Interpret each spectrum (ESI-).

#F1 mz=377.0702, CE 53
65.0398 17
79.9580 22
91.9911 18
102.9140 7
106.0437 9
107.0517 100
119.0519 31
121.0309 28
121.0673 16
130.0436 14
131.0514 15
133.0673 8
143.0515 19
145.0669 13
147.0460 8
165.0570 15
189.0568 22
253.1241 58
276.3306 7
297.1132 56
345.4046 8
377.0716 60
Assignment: Likely formula C18H18O7S ([M-H]-, ion C18H17O7S-). Retention 424 s.

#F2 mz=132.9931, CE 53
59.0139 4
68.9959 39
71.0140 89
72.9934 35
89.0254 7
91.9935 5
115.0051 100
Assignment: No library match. No formula scored well. Low-mass fragments fit 71.0140 C3H3O2-. The spectrum may be mixed. Retention 425 s.

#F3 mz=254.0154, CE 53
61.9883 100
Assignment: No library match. Candidate ion formulas, none certain: C7H12NO5S2- (65% of fragment height). Retention 425 s.

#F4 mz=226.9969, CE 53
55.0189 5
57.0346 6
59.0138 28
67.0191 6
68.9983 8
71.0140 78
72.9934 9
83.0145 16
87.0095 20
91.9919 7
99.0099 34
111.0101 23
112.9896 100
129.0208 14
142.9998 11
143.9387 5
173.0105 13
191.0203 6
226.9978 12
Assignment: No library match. No formula scored well. Losses from the precursor: H3PO4 to 129.0208. Low-mass fragments fit 72.9934 C2HO3-, 71.0140 C3H3O2-, 67.0191 C4H3O-, 59.0138 C2H3O2-, 57.0346 C3H5O-, 55.0189 C3H3O-. Retention 427 s.

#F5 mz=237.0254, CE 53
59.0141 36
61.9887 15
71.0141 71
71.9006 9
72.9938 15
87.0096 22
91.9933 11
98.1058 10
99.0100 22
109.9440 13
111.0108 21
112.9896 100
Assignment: Composition C7H9O9-; not identified further. This ion alone may not settle the call. Retention 427 s.

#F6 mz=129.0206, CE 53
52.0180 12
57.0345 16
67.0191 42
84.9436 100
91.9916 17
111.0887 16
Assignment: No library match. No formula scored well. Low-mass fragments fit 67.0191 C4H3O-, 57.0345 C3H5O-. Retention 428 s.

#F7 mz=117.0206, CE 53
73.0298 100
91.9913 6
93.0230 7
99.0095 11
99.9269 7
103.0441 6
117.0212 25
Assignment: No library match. No formula scored well. Losses from the precursor: H2O to 99.0095, CO2 to 73.0298. Low-mass fragments fit 73.0298 C3H5O2-. Retention 428 s.

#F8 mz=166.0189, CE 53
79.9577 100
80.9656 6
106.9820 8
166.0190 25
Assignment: Likely inorganic or metal-containing ion. Estimated probability 0.80. Retention 431 s.

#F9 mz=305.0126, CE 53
68.9958 100 CF3-
112.9870 13
Assignment: Likely formula C6H8O7 ([M+CF3COO]-, ion C8H8F3O9-). This ion alone may not settle the call. Estimated probability 0.80. Retention 431 s.

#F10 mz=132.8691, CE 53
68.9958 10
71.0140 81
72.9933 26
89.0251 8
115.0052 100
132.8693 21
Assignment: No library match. No formula scored well. The spectrum may be mixed. Retention 431 s.

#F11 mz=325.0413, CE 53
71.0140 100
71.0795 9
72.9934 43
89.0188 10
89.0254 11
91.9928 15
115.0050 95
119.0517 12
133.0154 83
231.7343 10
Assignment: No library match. No formula scored well. Low-mass fragments fit 72.9934 C2HO3-, 71.0140 C3H3O2-. Retention 431 s.

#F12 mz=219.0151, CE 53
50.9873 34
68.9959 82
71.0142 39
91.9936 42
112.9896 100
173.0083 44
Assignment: Ion formula probably C7H7O8-. This scan alone may not settle the call. Some main peaks are unassigned, so the spectrum may be mixed. Retention 431 s.

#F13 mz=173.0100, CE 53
53.0033 17 C3HO-
55.0189 8 C3H3O-
59.0140 26 C2H3O2-
68.9986 13 C3HO2-
71.0141 70 C3H3O2-
72.9936 19 C2HO3-
87.0094 19 C3H3O3-
91.9887 17
91.9943 16
96.9941 13 C4HO3-
99.0096 12 C4H3O3-
100.9609 8
112.9894 100
124.9895 15
143.0000 22
173.0085 9 C6H5O6- (precursor)
Assignment: Composition C6H5O6-; not identified further. Likely class: Lactones. Estimated probability 0.92. Retention 434 s.

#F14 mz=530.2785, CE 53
79.9578 100
80.9657 14 HO3S-
106.9822 11
124.0088 12
530.2794 76 C26H44NO8S- (precursor)
Assignment: Likely formula C26H45NO8S ([M-H]-, ion C26H44NO8S-). Likely class: Steroids and steroid derivatives. Estimated probability 0.83. Retention 434 s.

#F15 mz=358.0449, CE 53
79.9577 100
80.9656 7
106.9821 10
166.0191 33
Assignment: Likely inorganic or metal-containing ion. Estimated probability 0.80. Retention 434 s.

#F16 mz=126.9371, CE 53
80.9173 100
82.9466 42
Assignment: Likely inorganic or metal-containing ion. Estimated probability 0.65. Retention 437 s.

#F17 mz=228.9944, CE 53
68.9958 100 CF3-
112.9871 30
182.9896 9 C3HF6O2-
Assignment: Ion formula probably C4H3F6O4-. Estimated probability 0.84. Retention 440 s.

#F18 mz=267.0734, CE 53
65.0145 14 C3HN2-
65.9985 17 C3NO-
66.0178 5
67.0019 6
92.0262 53 C4H2N3-
93.0234 8
93.0296 31
108.0216 38 C6H4O2-•
109.0186 4
109.0251 23
126.0323 46 C6H6O3-•
127.0364 26
135.0327 100 C7H5NO2-•
136.0368 89
Assignment: [M-H]- of C10H12N4O5, probably Inosine, O=c1nc[nH]c2c1ncn2C1OC(CO)C(O)C1O. Likely class: Purine nucleosides. Estimated probability 0.72. Retention 440 s.
Chance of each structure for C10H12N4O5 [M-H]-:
- Inosine, O=c1nc[nH]c2c1ncn2C1OC(CO)C(O)C1O 0.72
- 2-(hydroxymethyl)-5-(7H-purin-6-yloxy)oxolane-3,4-diol, OCC1OC(Oc2ncnc3nc[nH]c23)C(O)C1O 0.04
- none of these 0.24

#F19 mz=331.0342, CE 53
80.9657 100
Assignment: Likely inorganic or metal-containing ion. This scan alone may not settle the call. Estimated probability 0.78. Retention 440 s.

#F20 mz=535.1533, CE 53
65.0146 6 C3HN2-
65.9986 8 C3NO-
92.0263 39 C4H2N3-
108.0217 22 C6H4O2-•
126.0324 39 C6H6O3-•
135.0327 100 C7H5NO2-•
267.0737 16 C10H11N4O5-
Assignment: Ion formula probably C20H23N8O10-. Estimated probability 0.90. Retention 441 s.
Chance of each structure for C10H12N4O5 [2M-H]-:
- Inosine, O=c1nc[nH]c2c1ncn2C1OC(CO)C(O)C1O 0.30
- none of these 0.70

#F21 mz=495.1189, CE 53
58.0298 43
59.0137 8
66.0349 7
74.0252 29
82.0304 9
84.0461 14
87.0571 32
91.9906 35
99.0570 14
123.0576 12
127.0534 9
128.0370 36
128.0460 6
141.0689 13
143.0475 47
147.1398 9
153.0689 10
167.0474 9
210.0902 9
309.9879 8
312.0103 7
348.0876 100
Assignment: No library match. No formula scored well. Low-mass fragments fit 74.0252 C2H4NO2-, 66.0349 C4H4N-, 59.0137 C2H3O2-, 58.0298 C2H4NO-. Commonly read as 74.0252 (glycinate), though other structures fit. Retention 441 s.

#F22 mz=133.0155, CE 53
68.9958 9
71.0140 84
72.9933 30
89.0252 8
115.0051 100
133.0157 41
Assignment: Ion formula probably C5HN4O-. This scan alone may not settle the call. Retention 443 s.

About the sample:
Instrument: Thermo Q Exactive Orbitrap
Run type: pooled QC
Sample: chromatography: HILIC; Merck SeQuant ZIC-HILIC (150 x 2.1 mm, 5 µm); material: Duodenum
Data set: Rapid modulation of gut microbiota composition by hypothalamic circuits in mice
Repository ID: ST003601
